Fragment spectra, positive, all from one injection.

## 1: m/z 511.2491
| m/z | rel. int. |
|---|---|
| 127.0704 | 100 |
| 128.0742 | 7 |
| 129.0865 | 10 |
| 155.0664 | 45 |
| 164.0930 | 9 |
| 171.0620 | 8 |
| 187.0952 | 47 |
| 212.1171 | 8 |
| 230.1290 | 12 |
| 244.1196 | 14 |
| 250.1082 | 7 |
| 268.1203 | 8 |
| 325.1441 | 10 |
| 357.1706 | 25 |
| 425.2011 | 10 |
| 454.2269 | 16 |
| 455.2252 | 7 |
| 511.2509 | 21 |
Tentative composition C22H35N6O8+. A better scan would help confirm this. (p = 0.70). Eluted at 1.2 min.
Candidates for C22H34N6O8 [M+H]+, with the chance of each: CC(NC(=O)C1CCCN1C(=O)CNC(=O)C1CC(O)CN1C(=O)C1CCCN1C(=O)CN)C(=O)O: 0.28; not listed: 0.72
Peak assignments: 155.0664 C3H11N2O5+; 164.0930 C7H10N5+; 212.1171 C13H14N3+; 230.1290 C13H16N3O+; 244.1196 C12H14N5O+; 425.2011 C19H29N4O7+ loss of C3H6N2O; 454.2269 C20H32N5O7+ loss of C2H3NO; 455.2252 C19H31N6O7+ loss of C3H4O; 511.2509 C22H35N6O8+ precursor

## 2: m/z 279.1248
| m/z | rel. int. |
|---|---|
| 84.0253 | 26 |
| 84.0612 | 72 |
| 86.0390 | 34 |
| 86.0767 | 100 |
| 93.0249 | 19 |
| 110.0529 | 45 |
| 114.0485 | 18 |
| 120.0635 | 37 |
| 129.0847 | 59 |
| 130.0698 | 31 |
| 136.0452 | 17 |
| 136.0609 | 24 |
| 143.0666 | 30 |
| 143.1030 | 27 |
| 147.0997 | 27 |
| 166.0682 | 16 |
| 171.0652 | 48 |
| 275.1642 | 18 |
No annotation. Eluted at 1.2 min.

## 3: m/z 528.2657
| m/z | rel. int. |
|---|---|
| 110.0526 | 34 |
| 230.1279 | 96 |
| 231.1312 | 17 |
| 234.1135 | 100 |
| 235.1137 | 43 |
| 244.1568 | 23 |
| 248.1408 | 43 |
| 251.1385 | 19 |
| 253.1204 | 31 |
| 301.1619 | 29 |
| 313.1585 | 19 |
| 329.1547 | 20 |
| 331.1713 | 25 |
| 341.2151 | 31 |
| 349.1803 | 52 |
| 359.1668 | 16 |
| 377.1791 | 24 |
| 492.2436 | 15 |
Likely formula C23H37N5O9 ([M+H]+, ion C23H38N5O9+). A better scan would help confirm this. (p = 0.74). Eluted at 1.2 min.
Candidates for C23H37N5O9 [M+H]+, with the chance of each: CC(C)CC(NCC(=O)C(O)C(O)C(O)CO)C(=O)NC(Cc1cnc[nH]1)C(=O)N1CCCC1C(=O)O (in silico): 0.12; not listed: 0.88
Peak assignments: 230.1279 C13H16N3O+; 234.1135 C13H16NO3+; 251.1385 C13H19N2O3+; 253.1204 C15H15N3O+•; 301.1619 C10H25N2O8+; 329.1547 C11H25N2O9+; 331.1713 C11H27N2O9+; 349.1803 C21H23N3O2+•; 359.1668 C15H25N3O7+•; 492.2436 C23H34N5O7+ loss of 2 H2O

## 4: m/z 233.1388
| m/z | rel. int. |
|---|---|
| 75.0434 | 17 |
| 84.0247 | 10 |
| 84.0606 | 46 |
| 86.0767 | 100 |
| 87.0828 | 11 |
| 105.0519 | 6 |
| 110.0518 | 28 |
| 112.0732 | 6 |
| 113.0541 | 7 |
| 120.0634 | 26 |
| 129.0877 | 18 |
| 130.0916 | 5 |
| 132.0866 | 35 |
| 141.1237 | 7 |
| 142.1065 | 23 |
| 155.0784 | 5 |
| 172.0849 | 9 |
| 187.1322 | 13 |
Losses from the precursor: CH2O2 to 187.1322. By mass alone: 75.0434 C3H7O2+. Eluted at 1.2 min.

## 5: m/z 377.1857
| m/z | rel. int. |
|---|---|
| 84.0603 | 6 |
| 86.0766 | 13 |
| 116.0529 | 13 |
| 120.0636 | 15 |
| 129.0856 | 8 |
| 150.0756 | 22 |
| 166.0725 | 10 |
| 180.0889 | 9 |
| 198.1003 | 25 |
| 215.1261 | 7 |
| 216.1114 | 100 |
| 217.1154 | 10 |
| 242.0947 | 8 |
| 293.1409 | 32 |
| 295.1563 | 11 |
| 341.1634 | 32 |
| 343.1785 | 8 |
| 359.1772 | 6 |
Losses from the precursor: 2 H2O to 341.1634. Ranked ion formulas (unconfirmed): C15H29N4O5S+ 0.11. Eluted at 1.2 min.

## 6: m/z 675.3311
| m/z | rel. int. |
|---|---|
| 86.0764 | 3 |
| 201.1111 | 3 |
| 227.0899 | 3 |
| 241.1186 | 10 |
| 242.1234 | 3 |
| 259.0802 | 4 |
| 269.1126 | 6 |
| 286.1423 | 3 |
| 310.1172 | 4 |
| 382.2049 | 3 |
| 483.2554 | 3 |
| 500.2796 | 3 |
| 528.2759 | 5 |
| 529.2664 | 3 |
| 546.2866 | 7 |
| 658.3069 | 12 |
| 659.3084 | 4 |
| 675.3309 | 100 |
Likely formula C27H46N8O12 ([M+H]+, ion C27H47N8O12+). A better scan would help confirm this. (p = 0.80). Eluted at 1.3 min.
Candidates for C27H46N8O12 [M+H]+, with the chance of each: CC(C)CC(NC(=O)C(CCC(=O)O)NC(=O)C(N)CCCN=C(N)N)C(=O)NC(CCC(=O)O)C(=O)NC(CCC(=O)O)C(=O)O: 0.12; CCC(C)C(NC(=O)C(CCC(=O)O)NC(=O)C(N)CCCNC(=N)N)C(=O)NC(CCC(=O)O)C(=O)NC(CCC(=O)O)C(=O)O (in silico): 0.03; not listed: 0.85
Peak assignments: 259.0802 C11H15O7+; 269.1126 C12H17N2O5+; 546.2866 C22H40N7O9+; 658.3069 C27H44N7O12+ loss of NH3

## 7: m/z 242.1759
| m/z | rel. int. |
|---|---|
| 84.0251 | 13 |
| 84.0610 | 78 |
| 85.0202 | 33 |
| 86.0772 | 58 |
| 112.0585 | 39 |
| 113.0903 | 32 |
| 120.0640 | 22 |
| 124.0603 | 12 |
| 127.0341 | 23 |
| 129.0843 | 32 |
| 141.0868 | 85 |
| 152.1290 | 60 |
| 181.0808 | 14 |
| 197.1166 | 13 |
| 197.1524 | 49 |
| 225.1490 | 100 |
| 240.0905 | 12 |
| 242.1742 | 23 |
Tentative composition C13H24NO3+. Some main peaks are unassigned, so the spectrum may be mixed. Eluted at 1.3 min.

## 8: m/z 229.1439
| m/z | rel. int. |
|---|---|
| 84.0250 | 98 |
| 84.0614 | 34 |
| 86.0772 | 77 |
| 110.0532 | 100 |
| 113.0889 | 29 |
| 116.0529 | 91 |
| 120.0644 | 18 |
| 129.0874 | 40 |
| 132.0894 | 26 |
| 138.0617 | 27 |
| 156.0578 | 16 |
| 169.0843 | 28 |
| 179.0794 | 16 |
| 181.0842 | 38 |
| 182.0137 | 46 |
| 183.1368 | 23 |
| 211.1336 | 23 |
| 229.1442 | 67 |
Losses from the precursor: H2O to 211.1336. Eluted at 1.4 min.

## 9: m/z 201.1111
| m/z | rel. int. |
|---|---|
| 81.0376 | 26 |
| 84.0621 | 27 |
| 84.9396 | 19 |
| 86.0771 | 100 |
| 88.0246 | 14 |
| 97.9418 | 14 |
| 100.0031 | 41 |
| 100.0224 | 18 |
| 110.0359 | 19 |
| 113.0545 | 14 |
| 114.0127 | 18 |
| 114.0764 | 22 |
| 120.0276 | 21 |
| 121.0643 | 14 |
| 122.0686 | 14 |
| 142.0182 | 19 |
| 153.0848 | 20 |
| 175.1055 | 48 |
No confident match or formula. Eluted at 1.4 min.

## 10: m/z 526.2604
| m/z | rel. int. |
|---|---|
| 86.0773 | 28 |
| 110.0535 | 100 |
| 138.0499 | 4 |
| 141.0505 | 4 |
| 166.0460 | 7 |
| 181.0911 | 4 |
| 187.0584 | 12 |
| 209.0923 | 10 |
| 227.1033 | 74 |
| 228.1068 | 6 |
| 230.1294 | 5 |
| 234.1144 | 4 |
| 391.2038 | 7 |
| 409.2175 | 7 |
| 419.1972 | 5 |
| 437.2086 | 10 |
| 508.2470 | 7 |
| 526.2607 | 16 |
Tentative composition C22H36N7O8+. A better scan would help confirm this. Some main peaks are unassigned, so the spectrum may be mixed. Eluted at 1.5 min.

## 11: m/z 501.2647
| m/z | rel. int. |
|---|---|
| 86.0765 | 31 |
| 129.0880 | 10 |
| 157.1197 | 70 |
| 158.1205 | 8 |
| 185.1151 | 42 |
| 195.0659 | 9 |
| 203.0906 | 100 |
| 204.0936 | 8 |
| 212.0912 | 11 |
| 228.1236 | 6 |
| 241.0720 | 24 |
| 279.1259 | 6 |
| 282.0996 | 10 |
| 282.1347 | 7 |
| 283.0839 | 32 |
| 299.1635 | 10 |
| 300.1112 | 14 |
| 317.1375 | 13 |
Tentative composition C21H37N6O8+. A better scan would help confirm this. (p = 0.71). Eluted at 1.5 min.
Candidates for C21H36N6O8 [M+H]+, with the chance of each: CC(C)CC(NC(=O)C(C)N)C(=O)NC(CC(N)=O)C(=O)NC(CO)C(=O)N1CCCC1C(=O)O: 0.10; CCC(C)C(N)C(=O)NC(C)C(=O)NCC(=O)NCC(=O)N1CCCC1C(=O)NC(CO)C(=O)O: 0.06; not listed: 0.84
Peak assignments: 185.1151 C6H13N6O+; 203.0906 C9H15O5+; 212.0912 C10H14NO4+; 282.1347 C14H20NO5+

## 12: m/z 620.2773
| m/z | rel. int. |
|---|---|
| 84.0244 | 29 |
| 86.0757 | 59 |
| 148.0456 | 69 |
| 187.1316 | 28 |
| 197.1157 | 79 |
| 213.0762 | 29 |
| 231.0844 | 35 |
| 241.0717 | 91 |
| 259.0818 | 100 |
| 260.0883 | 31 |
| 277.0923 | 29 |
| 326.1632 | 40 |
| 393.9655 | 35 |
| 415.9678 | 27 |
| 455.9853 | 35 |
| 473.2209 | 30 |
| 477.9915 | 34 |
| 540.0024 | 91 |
Likely formula C25H41N5O13 ([M+H]+, ion C25H42N5O13+). A better scan would help confirm this. (p = 0.85). Eluted at 1.5 min.
Peak assignments: 197.1157 C9H15N3O2+•; 231.0844 C8H13N3O5+•; 260.0883 C9H14N3O6+; 473.2209 C19H37O13+

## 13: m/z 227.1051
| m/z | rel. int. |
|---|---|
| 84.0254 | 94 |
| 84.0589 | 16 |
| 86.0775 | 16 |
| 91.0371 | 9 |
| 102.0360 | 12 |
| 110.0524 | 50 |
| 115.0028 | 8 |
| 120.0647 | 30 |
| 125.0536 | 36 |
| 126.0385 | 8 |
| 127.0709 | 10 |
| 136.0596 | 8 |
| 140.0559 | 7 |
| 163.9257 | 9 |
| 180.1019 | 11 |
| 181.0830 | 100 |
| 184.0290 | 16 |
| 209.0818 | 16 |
By mass alone: 120.0647 C4H10NO3+. Eluted at 1.5 min.

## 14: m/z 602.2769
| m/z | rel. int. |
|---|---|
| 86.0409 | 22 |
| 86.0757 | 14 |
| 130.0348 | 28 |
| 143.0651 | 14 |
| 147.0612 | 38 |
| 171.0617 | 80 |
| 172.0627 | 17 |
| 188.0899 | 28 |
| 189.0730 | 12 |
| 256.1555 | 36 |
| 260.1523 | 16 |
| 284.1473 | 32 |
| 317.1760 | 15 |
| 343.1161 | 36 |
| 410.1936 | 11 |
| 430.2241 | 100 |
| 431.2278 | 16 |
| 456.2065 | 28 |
Likely formula C24H39N7O11 ([M+H]+, ion C24H40N7O11+). A better scan would help confirm this. (p = 0.83). Eluted at 1.5 min.
Peak assignments: 260.1523 C15H20N2O2+•; 284.1473 C10H18N7O3+; 430.2241 C13H32N7O9+

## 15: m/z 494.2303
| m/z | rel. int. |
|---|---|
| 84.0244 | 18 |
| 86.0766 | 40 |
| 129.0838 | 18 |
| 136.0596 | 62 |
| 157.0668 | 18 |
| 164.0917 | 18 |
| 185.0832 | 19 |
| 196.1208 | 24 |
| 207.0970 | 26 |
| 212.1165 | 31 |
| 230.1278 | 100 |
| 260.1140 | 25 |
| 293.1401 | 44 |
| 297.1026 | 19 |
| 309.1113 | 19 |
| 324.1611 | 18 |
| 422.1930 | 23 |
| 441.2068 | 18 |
No annotation. Eluted at 1.6 min.

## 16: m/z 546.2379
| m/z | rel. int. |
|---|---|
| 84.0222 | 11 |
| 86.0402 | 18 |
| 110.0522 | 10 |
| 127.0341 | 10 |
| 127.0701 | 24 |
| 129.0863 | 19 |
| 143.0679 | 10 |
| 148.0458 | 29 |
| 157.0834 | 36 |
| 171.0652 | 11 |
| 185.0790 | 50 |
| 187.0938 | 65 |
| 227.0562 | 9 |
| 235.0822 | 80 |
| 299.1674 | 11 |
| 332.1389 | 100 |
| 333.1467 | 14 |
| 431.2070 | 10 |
Tentative composition C22H36N5O11+. A better scan would help confirm this. Eluted at 1.6 min.

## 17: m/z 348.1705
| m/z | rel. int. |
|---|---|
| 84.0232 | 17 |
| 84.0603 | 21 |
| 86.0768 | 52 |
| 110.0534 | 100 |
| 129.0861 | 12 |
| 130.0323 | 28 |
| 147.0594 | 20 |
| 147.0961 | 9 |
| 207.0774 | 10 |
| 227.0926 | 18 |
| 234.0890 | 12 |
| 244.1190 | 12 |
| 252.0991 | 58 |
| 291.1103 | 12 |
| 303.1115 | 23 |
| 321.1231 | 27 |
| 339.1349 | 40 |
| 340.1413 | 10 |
Losses from the precursor: C2H7N to 303.1115. Eluted at 1.6 min.

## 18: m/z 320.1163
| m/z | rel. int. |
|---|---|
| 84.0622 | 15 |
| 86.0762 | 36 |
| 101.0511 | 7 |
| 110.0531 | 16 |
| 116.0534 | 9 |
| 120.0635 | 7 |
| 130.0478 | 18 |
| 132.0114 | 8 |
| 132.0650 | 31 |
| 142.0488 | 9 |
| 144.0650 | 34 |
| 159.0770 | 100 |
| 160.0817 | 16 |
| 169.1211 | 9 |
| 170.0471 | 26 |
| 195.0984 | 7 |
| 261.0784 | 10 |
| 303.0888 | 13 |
Losses from the precursor: NH3 to 303.0888. By mass alone: 144.0650 C6H10NO3+, 132.0650 C5H10NO3+. Eluted at 1.6 min.

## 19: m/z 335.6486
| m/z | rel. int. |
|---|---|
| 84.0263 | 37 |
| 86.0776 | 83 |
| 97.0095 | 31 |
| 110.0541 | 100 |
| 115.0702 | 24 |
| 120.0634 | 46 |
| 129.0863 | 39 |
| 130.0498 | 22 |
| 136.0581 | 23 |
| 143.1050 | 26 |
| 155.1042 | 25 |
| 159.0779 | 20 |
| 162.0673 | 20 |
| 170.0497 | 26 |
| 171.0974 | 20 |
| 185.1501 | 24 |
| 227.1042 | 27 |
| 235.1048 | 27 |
By mass alone: 130.0498 C5H8NO3+. Eluted at 1.6 min.

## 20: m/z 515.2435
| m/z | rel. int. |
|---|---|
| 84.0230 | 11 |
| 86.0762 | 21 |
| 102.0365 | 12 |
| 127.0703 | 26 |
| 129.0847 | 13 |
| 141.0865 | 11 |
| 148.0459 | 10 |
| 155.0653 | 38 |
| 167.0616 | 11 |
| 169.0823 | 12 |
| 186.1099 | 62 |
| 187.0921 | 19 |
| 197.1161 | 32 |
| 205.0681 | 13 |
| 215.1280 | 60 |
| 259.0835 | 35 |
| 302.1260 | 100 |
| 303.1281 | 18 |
Tentative composition C21H35N6O9+. A better scan would help confirm this. (p = 0.53). Eluted at 1.7 min.
Peak assignments: 155.0653 C3H11N2O5+; 259.0835 C12H11N4O3+; 302.1260 C16H18N2O4+•

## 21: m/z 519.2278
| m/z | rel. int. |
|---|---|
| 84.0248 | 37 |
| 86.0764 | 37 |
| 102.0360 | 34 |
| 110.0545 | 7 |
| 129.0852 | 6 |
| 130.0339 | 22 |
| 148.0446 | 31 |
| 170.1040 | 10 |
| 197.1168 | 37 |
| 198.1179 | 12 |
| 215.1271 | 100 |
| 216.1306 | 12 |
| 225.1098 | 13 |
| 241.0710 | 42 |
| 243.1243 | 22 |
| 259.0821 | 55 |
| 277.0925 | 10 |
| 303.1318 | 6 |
Likely formula C21H34N4O11 ([M+H]+, ion C21H35N4O11+). A better scan would help confirm this. (p = 0.77). Eluted at 1.7 min.
Candidates for C21H34N4O11 [M+H]+, with the chance of each: CC(C)CC(NC(=O)C(N)CCC(=O)O)C(=O)NC(CCC(=O)O)C(=O)NC(CCC(=O)O)C(=O)O (in silico): 0.11; not listed: 0.89
Peak assignments: 197.1168 C11H17O3+; 215.1271 C11H19O4+; 225.1098 C10H15N3O3+•; 243.1243 C13H15N4O+

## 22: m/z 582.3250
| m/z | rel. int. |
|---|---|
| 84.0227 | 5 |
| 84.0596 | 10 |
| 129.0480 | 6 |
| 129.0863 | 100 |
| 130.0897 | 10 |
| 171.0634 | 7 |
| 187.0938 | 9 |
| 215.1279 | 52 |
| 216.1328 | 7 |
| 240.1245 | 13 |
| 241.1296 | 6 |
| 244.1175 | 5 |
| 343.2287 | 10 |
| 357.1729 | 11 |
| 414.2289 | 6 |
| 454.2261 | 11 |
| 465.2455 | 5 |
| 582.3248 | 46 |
Composition C26H44N7O8+; not identified further. A better scan would help confirm this. Eluted at 1.7 min.

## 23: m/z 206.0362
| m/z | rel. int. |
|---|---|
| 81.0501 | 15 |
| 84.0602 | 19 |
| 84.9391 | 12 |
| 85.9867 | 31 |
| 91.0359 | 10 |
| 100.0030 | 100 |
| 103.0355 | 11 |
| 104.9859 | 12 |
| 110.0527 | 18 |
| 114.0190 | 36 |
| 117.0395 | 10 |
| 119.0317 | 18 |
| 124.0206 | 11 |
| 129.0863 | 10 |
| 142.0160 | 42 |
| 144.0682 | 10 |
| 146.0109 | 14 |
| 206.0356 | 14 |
Unassigned. Eluted at 1.7 min.

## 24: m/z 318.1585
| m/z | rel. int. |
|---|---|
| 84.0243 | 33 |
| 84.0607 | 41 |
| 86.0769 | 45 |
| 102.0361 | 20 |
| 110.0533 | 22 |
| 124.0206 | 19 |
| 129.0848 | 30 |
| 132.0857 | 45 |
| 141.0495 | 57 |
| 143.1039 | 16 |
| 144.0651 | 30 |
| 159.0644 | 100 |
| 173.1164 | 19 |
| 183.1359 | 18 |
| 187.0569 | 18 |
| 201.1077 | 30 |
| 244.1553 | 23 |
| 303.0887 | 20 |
By mass alone: 144.0651 C6H10NO3+. Eluted at 1.8 min.

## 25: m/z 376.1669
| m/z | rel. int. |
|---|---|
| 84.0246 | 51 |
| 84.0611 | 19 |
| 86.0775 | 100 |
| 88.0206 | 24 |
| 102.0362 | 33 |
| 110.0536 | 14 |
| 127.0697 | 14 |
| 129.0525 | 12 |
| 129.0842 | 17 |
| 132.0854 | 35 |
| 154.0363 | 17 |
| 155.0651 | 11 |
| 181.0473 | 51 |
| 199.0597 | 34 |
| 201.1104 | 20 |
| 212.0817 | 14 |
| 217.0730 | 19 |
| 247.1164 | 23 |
Tentative composition C19H23FN3O4+. A better scan would help confirm this. Eluted at 1.8 min.

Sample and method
Acquired on: maXis
Preparation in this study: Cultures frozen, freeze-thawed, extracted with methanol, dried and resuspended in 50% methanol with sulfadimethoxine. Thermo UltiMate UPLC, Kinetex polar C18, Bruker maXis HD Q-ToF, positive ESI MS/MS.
Sample metadata: strain: Prevotella nigrescens F0103; run type: medium control; method: polar C18 reverse phase, positive ESI, maXis Q-ToF; medium: reinforced clostridial medium with bile salts; time: 72 h anaerobic incubation; extract: methanol
Project: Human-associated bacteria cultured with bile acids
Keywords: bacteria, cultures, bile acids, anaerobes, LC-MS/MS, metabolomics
